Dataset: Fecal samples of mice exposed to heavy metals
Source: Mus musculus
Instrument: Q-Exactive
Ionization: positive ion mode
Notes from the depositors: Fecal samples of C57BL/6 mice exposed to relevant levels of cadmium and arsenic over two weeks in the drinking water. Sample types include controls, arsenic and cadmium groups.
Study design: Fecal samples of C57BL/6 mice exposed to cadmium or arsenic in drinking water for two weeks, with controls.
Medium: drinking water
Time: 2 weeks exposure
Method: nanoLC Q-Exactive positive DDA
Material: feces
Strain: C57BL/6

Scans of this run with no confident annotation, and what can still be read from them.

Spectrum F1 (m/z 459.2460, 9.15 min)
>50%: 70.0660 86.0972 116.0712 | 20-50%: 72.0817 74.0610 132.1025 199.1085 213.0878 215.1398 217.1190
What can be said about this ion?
Tentative composition C20H35N4O8+. Another ion of the same compound would help confirm this.
Assigned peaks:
  70.0660 = C4H8N+
  72.0817 = C4H10N+
  74.0610 = C3H8NO+
  86.0972 = C5H12N+
  116.0712 = C5H10NO2+
  132.1025 = C6H14NO2+
  199.1085 = C9H15N2O3+
  213.0878 = C9H13N2O4+
  215.1398 = C10H19N2O3+
  217.1190 = C9H17N2O4+

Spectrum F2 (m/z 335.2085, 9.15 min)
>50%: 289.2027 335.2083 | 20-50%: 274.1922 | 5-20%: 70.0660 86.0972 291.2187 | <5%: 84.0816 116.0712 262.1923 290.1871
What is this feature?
Ranked ion formulas (unconfirmed): C17H27N4O3+ 0.77; C16H31O7+ 0.10. The first would be C17H26N4O3 as [M+H]+. Assuming C17H27N4O3+: assigned ions: 291.2187 C16H27N4O+, 290.1871 C16H24N3O2+, 289.2027 C16H25N4O+, 274.1922 C16H24N3O+, 116.0712 C5H10NO2+, 86.0972 C5H12N+, 84.0816 C5H10N+, 70.0660 C4H8N+. Losses from the precursor: CH2O2 to 289.2027.

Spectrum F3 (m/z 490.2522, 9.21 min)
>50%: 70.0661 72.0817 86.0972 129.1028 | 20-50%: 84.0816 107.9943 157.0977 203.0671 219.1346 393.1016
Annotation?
Tentative composition C20H36N5O9+.
Assigned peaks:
  70.0661 = C4H8N+
  72.0817 = C4H10N+
  84.0816 = C5H10N+
  86.0972 = C5H12N+
  107.9943 = CH2NO5+
  129.1028 = C6H13N2O+
  157.0977 = C7H13N2O2+
  203.0671 = C7H11N2O5+
  219.1346 = C9H19N2O4+

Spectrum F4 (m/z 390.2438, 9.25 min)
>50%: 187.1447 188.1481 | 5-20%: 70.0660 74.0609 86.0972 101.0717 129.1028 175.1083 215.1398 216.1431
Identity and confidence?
Ion C17H33N4O6+, likely [M+H]+ of C17H32N4O6; structure open. What was isolated is the M+1 isotope of that ion.

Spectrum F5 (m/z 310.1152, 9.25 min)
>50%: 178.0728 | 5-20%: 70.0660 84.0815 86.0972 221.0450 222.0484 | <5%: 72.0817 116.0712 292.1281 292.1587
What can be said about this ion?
Ion C12H16N5O5+, likely [M+H]+ of C12H15N5O5; structure open.
Assigned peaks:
  70.0660 = C4H8N+
  72.0817 = C4H10N+
  84.0815 = C5H10N+
  86.0972 = C5H12N+
  178.0728 = C7H8N5O+

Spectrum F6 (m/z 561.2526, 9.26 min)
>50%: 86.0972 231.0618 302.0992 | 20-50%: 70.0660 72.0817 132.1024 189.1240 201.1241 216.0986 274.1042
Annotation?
Fragments with one fitting formula: 86.0972 C5H12N+, 72.0817 C4H10N+, 70.0660 C4H8N+. Often a marker: 86.0972 (leucine or isoleucine immonium), 70.0660 (proline immonium); isomers are possible.

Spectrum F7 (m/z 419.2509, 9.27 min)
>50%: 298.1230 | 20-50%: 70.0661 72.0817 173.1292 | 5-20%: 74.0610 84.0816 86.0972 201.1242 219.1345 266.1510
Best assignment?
Fragments with one fitting formula: 86.0972 C5H12N+, 84.0816 C5H10N+, 74.0610 C3H8NO+, 72.0817 C4H10N+, 70.0661 C4H8N+. Often a marker: 86.0972 (leucine or isoleucine immonium), 70.0661 (proline immonium); isomers are possible.

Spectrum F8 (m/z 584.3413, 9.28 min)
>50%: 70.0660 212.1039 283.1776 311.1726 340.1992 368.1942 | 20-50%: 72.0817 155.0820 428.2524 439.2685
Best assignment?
Fragments with one fitting formula: 72.0817 C4H10N+, 70.0660 C4H8N+. Often a marker: 70.0660 (proline immonium); isomers are possible.

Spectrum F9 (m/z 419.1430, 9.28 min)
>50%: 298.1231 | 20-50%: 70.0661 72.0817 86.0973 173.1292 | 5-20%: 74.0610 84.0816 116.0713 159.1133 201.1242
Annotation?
Ranked ion formulas (unconfirmed): C16H27N4O5S2+ 0.11. Fragments with one fitting formula: 116.0713 C5H10NO2+, 86.0973 C5H12N+, 84.0816 C5H10N+, 74.0610 C3H8NO+, 72.0817 C4H10N+, 70.0661 C4H8N+. Often a marker: 86.0973 (leucine or isoleucine immonium), 84.0816 (lysine or pipecolate immonium), 70.0661 (proline immonium); isomers are possible.

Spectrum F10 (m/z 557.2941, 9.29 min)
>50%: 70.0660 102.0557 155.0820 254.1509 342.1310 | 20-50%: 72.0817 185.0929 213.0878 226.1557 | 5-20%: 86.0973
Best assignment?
Tentative composition C24H41N6O9+.
Assigned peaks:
  70.0660 = C4H8N+
  72.0817 = C4H10N+
  86.0973 = C5H12N+
  102.0557 = C4H8NO2+
  155.0820 = C7H11N2O2+
  185.0929 = C8H13N2O3+
  213.0878 = C9H13N2O4+
  226.1557 = C11H20N3O2+
  254.1509 = C12H20N3O3+
  342.1310 = C14H20N3O7+
Candidates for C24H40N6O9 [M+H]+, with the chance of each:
  0.08 CC(C)C(N)C(=O)NCC(=O)N1CCCC1C(=O)NC(CO)C(=O)NC(C(=O)N1CCCC1C(=O)O)C(C)O (in silico)
  0.04 CCC(C)C(N)C(=O)NC(CC(=O)O)C(=O)N1CCCC1C(=O)NC(C(=O)NC(CC(N)=O)C(=O)O)C(C)C
  0.88 something else

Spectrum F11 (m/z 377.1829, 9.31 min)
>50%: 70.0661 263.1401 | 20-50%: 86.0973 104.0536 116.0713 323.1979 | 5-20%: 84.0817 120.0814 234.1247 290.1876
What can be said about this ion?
[M+H]+ of C18H24N4O5; a weak lead is Asn-Phe-Pro, NC(=O)CC(N)C(=O)NC(Cc1ccccc1)C(=O)N1CCCC1C(=O)O or something close to it.
Assigned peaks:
  70.0661 = C4H8N+
  84.0817 = C5H10N+
  86.0973 = C5H12N+
  116.0713 = C5H10NO2+
  120.0814 = C8H10N+
  234.1247 = C12H16N3O2+
  263.1401 = C14H19N2O3+
  290.1876 = C16H24N3O2+

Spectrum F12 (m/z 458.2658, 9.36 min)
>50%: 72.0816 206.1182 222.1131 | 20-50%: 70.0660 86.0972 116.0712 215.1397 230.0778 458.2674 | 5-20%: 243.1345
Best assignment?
Ion C25H36N3O5+, likely [M+H]+ of C25H35N3O5; structure open.
Assigned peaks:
  70.0660 = C4H8N+
  72.0816 = C4H10N+
  86.0972 = C5H12N+
  116.0712 = C5H10NO2+
  206.1182 = C12H16NO2+
  215.1397 = C10H19N2O3+
  222.1131 = C12H16NO3+
  230.0778 = C8H12N3O5+
  243.1345 = C11H19N2O4+
  458.2674 = C25H36N3O5+ (precursor)

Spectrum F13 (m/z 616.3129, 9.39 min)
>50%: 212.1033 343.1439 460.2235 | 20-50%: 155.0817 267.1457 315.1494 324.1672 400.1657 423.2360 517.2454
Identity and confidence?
No annotation.

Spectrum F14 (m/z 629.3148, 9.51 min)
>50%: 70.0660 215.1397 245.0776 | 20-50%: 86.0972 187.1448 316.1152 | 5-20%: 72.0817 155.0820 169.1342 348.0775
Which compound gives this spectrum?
Fragments with one fitting formula: 86.0972 C5H12N+, 72.0817 C4H10N+, 70.0660 C4H8N+. Often a marker: 86.0972 (leucine or isoleucine immonium), 70.0660 (proline immonium); isomers are possible.

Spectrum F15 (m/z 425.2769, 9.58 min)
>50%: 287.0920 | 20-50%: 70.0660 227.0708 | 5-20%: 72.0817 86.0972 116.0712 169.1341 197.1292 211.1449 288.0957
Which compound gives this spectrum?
Fragments with one fitting formula: 116.0712 C5H10NO2+, 86.0972 C5H12N+, 72.0817 C4H10N+, 70.0660 C4H8N+. Often a marker: 70.0660 (proline immonium); isomers are possible.

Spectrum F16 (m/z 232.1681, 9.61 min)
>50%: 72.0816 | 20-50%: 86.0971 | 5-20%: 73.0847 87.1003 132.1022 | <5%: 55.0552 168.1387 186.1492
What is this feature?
Fragments with one fitting formula: 86.0971 C5H12N+, 72.0816 C4H10N+. Often a marker: 86.0971 (leucine or isoleucine immonium); isomers are possible.

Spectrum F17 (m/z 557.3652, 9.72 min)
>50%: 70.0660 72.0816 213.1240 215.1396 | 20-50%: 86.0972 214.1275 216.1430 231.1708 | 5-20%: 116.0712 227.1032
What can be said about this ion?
Fragments with one fitting formula: 116.0712 C5H10NO2+, 86.0972 C5H12N+, 72.0816 C4H10N+, 70.0660 C4H8N+. Often a marker: 86.0972 (leucine or isoleucine immonium), 70.0660 (proline immonium); isomers are possible.

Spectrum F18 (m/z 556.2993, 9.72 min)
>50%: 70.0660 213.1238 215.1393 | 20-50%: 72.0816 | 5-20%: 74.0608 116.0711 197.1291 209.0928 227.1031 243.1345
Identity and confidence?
Tentative composition C25H42N5O9+. Another ion of the same compound would help confirm this.
Assigned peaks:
  70.0660 = C4H8N+
  72.0816 = C4H10N+
  74.0608 = C3H8NO+
  116.0711 = C5H10NO2+
  197.1291 = C10H17N2O2+
  209.0928 = C10H13N2O3+
  213.1238 = C10H17N2O3+
  215.1393 = C10H19N2O3+
  227.1031 = C10H15N2O4+
  243.1345 = C11H19N2O4+

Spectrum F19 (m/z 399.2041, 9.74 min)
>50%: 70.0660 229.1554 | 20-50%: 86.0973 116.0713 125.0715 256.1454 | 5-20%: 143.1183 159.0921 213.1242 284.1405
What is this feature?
Ranked ion formulas (unconfirmed): C21H27N4O4+ 0.75. The first would be C21H26N4O4 as [M+H]+. Assuming C21H27N4O4+: assigned ions: 284.1405 C16H18N3O2+, 256.1454 C15H18N3O+, 229.1554 C11H21N2O3+, 213.1242 C10H17N2O3+, 159.0921 C10H11N2+, 143.1183 C7H15N2O+, 125.0715 C6H9N2O+, 116.0713 C5H10NO2+, 86.0973 C5H12N+, 70.0660 C4H8N+.

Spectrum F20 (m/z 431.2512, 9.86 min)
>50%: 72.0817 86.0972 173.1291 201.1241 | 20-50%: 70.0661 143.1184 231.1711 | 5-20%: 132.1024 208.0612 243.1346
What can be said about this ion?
Ion C19H35N4O7+, likely [M+H]+ of C19H34N4O7; structure open.
Assigned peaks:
  70.0661 = C4H8N+
  72.0817 = C4H10N+
  86.0972 = C5H12N+
  132.1024 = C6H14NO2+
  143.1184 = C7H15N2O+
  173.1291 = C8H17N2O2+
  201.1241 = C9H17N2O3+
  208.0612 = C10H10NO4+
  231.1711 = C11H23N2O3+
  243.1346 = C11H19N2O4+

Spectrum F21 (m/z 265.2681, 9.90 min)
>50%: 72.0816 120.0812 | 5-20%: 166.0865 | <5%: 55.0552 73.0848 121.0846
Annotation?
No annotation.

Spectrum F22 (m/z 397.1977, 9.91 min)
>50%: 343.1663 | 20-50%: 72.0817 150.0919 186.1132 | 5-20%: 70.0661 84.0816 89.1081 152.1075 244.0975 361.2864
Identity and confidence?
Ranked ion formulas (unconfirmed): C19H29N2O7+ 0.65. The first would be C19H28N2O7 as [M+H]+. Assuming C19H29N2O7+: fragment formulas: 343.1663 C19H23N2O4+, 186.1132 C9H16NO3+, 152.1075 C9H14NO+, 150.0919 C9H12NO+, 89.1081 C4H13N2+, 84.0816 C5H10N+, 72.0817 C4H10N+, 70.0661 C4H8N+. Losses from the precursor: 3 H2O to 343.1663.

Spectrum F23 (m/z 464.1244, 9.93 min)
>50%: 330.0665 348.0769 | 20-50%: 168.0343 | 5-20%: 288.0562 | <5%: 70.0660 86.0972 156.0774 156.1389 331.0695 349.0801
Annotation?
Not annotated.

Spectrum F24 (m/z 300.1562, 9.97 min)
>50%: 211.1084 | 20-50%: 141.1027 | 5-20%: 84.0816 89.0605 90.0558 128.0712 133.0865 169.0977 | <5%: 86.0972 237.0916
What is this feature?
Ion C13H22N3O5+, likely [M+H]+ of C13H21N3O5; structure open. Likely class: Carboxylic acids and derivatives.
Assigned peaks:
  84.0816 = C5H10N+
  89.0605 = C4H9O2+
  90.0558 = C3H8NO2+
  128.0712 = C6H10NO2+
  133.0865 = C6H13O3+
  141.1027 = C7H13N2O+
  169.0977 = C8H13N2O2+
  211.1084 = C10H15N2O3+

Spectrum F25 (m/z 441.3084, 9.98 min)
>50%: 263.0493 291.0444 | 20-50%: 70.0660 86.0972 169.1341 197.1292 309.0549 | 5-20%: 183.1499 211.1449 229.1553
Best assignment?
Fragments with one fitting formula: 86.0972 C5H12N+, 70.0660 C4H8N+. Often a marker: 86.0972 (leucine or isoleucine immonium), 70.0660 (proline immonium); isomers are possible.

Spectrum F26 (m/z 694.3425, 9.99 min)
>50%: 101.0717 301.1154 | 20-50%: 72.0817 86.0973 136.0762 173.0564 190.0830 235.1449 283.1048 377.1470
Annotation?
Fragments with one fitting formula: 173.0564 C6H9N2O4+, 101.0717 C4H9N2O+, 86.0973 C5H12N+, 72.0817 C4H10N+. Often a marker: 86.0973 (leucine or isoleucine immonium); isomers are possible.

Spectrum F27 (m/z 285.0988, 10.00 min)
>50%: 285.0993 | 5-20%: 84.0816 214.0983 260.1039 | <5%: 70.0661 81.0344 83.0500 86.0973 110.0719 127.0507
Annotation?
Fragments with one fitting formula: 127.0507 C5H7N2O2+, 110.0719 C5H8N3+, 86.0973 C5H12N+, 84.0816 C5H10N+, 83.0500 C5H7O+, 81.0344 C5H5O+, 70.0661 C4H8N+. Often a marker: 110.0719 (histidine immonium), 86.0973 (leucine or isoleucine immonium), 84.0816 (lysine or pipecolate immonium); isomers are possible.

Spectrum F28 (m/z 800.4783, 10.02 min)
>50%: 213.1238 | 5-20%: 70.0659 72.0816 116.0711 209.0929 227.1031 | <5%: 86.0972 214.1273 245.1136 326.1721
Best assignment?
Fragments with one fitting formula: 116.0711 C5H10NO2+, 72.0816 C4H10N+, 70.0659 C4H8N+.

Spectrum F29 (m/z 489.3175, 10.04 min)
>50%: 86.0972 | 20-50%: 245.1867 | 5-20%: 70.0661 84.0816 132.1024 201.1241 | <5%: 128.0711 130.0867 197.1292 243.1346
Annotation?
Ranked ion formulas (unconfirmed): C24H45N2O8+ 0.30. Fragments with one fitting formula: 86.0972 C5H12N+, 84.0816 C5H10N+, 70.0661 C4H8N+. Often a marker: 86.0972 (leucine or isoleucine immonium); isomers are possible.

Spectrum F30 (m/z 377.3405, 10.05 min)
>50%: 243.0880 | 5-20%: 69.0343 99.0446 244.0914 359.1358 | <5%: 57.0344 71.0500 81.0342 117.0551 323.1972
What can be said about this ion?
Fragments with one fitting formula: 99.0446 C5H7O2+, 69.0343 C4H5O+.
